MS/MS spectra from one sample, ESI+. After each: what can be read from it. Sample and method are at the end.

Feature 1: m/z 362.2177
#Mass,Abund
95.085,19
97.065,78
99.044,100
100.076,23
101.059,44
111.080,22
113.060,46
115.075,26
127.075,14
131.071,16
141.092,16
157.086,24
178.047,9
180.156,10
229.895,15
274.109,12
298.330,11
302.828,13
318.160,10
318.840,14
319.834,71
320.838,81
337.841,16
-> The ion is C17H32NO7+. A better scan would help confirm this. Confidence 0.95. It comes off at 12.5 min.
Peaks: m/z 95.085 C7H11+ | m/z 97.065 C6H9O+ | m/z 99.044 C5H7O2+ | m/z 101.059 C5H9O2+ | m/z 111.080 C7H11O+ | m/z 113.060 C6H9O2+ | m/z 115.075 C6H11O2+ | m/z 127.075 C7H11O2+ | m/z 131.071 C6H11O3+ | m/z 141.092 C8H13O2+ | m/z 157.086 C8H13O3+

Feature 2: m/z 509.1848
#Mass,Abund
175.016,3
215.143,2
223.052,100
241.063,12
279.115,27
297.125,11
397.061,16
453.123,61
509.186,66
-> Reads as metal adduct ion. Confidence 0.66. It comes off at 12.4 min.

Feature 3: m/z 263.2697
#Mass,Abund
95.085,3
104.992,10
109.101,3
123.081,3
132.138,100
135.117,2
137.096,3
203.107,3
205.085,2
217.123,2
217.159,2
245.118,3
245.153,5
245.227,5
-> Best ion formula, uncertain: C14H35N2O2+. Confidence 0.74. It comes off at 12.2 min.
Peaks: m/z 132.138 C7H18NO+

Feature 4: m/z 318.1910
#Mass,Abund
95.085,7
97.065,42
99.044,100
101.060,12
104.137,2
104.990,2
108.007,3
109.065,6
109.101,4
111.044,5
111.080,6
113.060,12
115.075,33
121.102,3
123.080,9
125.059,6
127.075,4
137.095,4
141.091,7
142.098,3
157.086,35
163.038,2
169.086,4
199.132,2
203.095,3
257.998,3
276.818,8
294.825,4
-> Ion C15H28NO6+, likely [M+NH4]+ of C15H24O6; structure open. Confidence 0.87. It comes off at 12.1 min.
Peaks: m/z 95.085 C7H11+ | m/z 97.065 C6H9O+ | m/z 99.044 C5H7O2+ | m/z 101.060 C5H9O2+ | m/z 109.065 C7H9O+ | m/z 109.101 C8H13+ | m/z 111.044 C6H7O2+ | m/z 111.080 C7H11O+ | m/z 113.060 C6H9O2+ | m/z 115.075 C6H11O2+ | m/z 123.080 C8H11O+ | m/z 125.059 C7H9O2+ | m/z 137.095 C9H13O+ | m/z 141.091 C8H13O2+ | m/z 157.086 C8H13O3+ | m/z 169.086 C9H13O3+
Possible structures for C15H24O6 [M+NH4]+ (probability): CC=COC1C(C2COC(C)(C)O2)OC2OC(C)(C)OC21, p=0.11 | none of these, p=0.89

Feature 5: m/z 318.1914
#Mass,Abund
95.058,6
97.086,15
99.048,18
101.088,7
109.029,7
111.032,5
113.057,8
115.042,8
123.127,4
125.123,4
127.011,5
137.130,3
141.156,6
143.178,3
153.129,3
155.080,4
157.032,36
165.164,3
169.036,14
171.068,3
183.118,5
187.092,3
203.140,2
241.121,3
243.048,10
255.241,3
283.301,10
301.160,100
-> The ion is C15H28NO6+. A better scan would help confirm this. Much of the strong signal is not assigned to this ion. It comes off at 12.5 min.

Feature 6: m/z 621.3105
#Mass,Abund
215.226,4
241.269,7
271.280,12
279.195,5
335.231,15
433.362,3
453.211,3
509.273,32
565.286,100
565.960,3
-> Ion C33H51O7P2+, likely [M+H]+ of C33H50O7P2; structure open. Likely class: Benzene and substituted derivatives. A better scan would help confirm this. Confidence 0.89. It comes off at 12.2 min.
Peaks: m/z 279.195 C17H27O3+ | m/z 565.286 C30H47O6P2+ (loss of C3H4O)
Possible structures for C33H50O7P2 [M+H]+ (probability): CC(C)(C)c1ccc(OP2OCC3(CO2)COP(=O)(Oc2ccc(C(C)(C)C)cc2C(C)(C)C)OC3)c(C(C)(C)C)c1, p=0.29 | CC(C)(C)c1ccc(OP2(=O)OCC3(CO2)COP(=O)(c2ccc(C(C)(C)C)cc2C(C)(C)C)OC3)c(C(C)(C)C)c1 (in silico), p=0.03 | none of these, p=0.68

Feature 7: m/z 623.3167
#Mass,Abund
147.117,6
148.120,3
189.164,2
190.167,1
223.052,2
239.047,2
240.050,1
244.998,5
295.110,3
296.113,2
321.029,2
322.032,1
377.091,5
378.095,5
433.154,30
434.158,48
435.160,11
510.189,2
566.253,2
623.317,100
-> Best ion formula, uncertain: C33H51O7P2+. What was isolated is the M+2 isotope of that ion. It comes off at 12.2 min.

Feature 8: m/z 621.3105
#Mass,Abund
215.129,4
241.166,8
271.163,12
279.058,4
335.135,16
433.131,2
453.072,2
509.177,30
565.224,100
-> The ion is C33H51O7P2+. A better scan would help confirm this. Much of the strong signal is not assigned to this ion. It comes off at 12.5 min.

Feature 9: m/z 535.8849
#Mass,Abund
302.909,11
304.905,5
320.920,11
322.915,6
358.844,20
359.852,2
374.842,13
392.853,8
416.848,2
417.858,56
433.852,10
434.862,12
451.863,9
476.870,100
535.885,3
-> Reads as inorganic or metal-containing ion. Confidence 0.80. It comes off at 12.5 min.

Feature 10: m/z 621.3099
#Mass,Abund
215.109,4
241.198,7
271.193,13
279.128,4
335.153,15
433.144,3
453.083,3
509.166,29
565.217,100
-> The ion is C33H51O7P2+. A better scan would help confirm this. Much of the strong signal is not assigned to this ion. It comes off at 12.4 min.

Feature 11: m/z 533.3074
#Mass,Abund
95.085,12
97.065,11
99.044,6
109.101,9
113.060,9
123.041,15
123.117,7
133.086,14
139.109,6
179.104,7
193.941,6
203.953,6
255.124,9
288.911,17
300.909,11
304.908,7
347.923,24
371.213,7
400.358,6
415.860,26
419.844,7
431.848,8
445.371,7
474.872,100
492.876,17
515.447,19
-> By mass alone: 133.086 C6H13O3+, 123.117 C9H15+, 113.060 C6H9O2+, 109.101 C8H13+, 97.065 C6H9O+, 95.085 C7H11+. No formula scored well. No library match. It comes off at 12.1 min.

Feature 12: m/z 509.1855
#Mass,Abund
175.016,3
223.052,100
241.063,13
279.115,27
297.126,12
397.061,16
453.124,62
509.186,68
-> Reads as metal adduct ion. Confidence 0.66. It comes off at 12.3 min.

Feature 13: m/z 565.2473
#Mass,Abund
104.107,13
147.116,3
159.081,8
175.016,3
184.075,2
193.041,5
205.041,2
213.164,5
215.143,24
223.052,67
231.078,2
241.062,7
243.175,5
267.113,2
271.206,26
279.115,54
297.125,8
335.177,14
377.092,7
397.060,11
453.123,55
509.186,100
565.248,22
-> Best ion formula, uncertain: C29H43O7P2+. Confidence 0.58. It comes off at 12.4 min.
Peaks: m/z 159.081 C11H11O+ | m/z 213.164 C16H21+ | m/z 215.143 C15H19O+ | m/z 223.052 C11H12O3P+ | m/z 241.062 C11H14O4P+ | m/z 243.175 C17H23O+ | m/z 271.206 C19H27O+ | m/z 279.115 C15H20O3P+ | m/z 297.125 C15H22O4P+ | m/z 335.177 C19H28O3P+ | m/z 377.092 C15H23O7P2+ | m/z 397.060 C17H19O7P2+ | m/z 453.123 C21H27O7P2+ | m/z 509.186 C25H35O7P2+ (loss of C4H8) | m/z 565.248 C29H43O7P2+ (precursor)

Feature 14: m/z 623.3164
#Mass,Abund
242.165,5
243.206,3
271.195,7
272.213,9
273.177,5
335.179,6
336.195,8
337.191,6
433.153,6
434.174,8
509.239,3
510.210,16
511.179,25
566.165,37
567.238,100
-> Best ion formula, uncertain: C33H51O7P2+. What was isolated is the M+2 isotope of that ion. It comes off at 12.4 min.

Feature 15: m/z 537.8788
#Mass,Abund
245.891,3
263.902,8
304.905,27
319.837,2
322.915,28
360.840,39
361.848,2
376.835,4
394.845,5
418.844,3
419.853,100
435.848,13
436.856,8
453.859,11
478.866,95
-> Reads as inorganic or metal-containing ion. Confidence 0.80. It comes off at 12.4 min.

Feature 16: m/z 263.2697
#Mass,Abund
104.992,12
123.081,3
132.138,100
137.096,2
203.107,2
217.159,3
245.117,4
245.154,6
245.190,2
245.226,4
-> Best ion formula, uncertain: C14H35N2O2+. Confidence 0.74. It comes off at 12.6 min.
Peaks: m/z 132.138 C7H18NO+

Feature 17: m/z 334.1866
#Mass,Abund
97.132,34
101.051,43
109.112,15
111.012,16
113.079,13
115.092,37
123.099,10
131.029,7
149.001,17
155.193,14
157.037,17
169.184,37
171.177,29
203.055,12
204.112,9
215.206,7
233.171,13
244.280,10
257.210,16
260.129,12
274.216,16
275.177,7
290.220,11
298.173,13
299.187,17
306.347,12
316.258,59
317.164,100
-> Best ion formula, uncertain: C15H28NO7+. A better scan would help confirm this. It comes off at 12.5 min.

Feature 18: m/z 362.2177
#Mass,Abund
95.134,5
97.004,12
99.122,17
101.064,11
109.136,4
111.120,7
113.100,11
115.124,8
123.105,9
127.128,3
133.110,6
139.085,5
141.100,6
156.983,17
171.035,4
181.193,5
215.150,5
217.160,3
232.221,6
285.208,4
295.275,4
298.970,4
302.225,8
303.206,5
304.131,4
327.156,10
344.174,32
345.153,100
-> The ion is C17H32NO7+. A better scan would help confirm this. It comes off at 12.2 min.

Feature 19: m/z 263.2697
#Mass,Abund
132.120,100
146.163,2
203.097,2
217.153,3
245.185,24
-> Best ion formula, uncertain: C14H35N2O2+. A better scan would help confirm this. Much of the strong signal is not assigned to this ion. It comes off at 12.2 min.

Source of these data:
Mass spectrometer: LTQ Velos ETD
This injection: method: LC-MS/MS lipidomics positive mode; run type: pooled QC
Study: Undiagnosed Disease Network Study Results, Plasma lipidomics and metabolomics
